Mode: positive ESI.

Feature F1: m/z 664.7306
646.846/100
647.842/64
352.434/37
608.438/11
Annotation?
Reads as inorganic or metal-containing ion. This scan alone may not settle the call. Retention 1737 s.

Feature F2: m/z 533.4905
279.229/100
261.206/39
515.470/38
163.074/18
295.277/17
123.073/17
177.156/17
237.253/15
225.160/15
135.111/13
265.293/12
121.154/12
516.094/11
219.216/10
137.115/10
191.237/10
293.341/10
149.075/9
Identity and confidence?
Ion formula probably C35H65O3+. This scan alone may not settle the call. Much of the strong signal is not assigned to this ion. Retention 1715 s.

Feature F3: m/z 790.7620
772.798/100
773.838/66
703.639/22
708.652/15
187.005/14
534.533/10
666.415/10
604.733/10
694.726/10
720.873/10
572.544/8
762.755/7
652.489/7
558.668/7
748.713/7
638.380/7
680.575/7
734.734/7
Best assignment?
Ion formula probably C51H100NO4+. This scan alone may not settle the call. Retention 1709 s.

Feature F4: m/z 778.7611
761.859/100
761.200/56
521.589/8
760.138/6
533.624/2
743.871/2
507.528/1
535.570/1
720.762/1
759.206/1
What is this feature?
Ion formula probably C50H100NO4+. This scan alone may not settle the call. Much of the strong signal is not assigned to this ion. Retention 1721 s.

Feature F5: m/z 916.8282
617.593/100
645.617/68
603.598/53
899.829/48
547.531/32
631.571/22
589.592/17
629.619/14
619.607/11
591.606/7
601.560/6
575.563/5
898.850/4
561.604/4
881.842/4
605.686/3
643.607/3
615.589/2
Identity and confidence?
Ion formula probably C58H110NO6+. Retention 1717 s.
Annotated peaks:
- 589.592 C40H77O2+
- 591.606 C40H79O2+
- 629.619 C43H81O2+
- 645.617 C43H81O3+
- 899.829 C58H109NO5+•

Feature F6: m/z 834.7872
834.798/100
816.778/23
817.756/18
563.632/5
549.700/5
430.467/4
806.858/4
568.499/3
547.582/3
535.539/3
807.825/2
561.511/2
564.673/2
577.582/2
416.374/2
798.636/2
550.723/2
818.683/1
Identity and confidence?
Ion C53H104NO5+, likely [M+H]+ of C53H103NO5; structure open. Retention 1725 s.

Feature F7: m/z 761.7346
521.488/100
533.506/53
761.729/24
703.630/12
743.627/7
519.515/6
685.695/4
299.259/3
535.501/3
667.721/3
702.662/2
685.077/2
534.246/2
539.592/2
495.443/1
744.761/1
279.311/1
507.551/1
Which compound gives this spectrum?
Ion formula probably C50H97O4+. This scan alone may not settle the call. Retention 1723 s.

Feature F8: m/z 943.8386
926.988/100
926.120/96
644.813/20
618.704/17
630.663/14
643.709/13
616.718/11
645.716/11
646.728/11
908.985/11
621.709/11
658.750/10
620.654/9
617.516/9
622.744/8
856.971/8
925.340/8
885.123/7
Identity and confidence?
Ion formula probably C59H111N2O6+. Another ion of the same compound would help confirm this. Retention 1713 s.

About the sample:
Source given for the study: soil microbial community
Mass spectrometer: LTQ Orbitrap Velos Pro
Study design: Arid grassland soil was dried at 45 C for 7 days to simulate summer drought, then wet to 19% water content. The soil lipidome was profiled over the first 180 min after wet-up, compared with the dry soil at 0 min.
Sample: time: 20 min after wet-up; material: arid grassland soil; treatment: rewetting with water to 19% gravimetric water; method: LC-MS/MS positive mode, reversed-phase lipidomics
Project: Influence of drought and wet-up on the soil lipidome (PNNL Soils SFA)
Keywords: soil lipidomics, drought, wet-up
Repository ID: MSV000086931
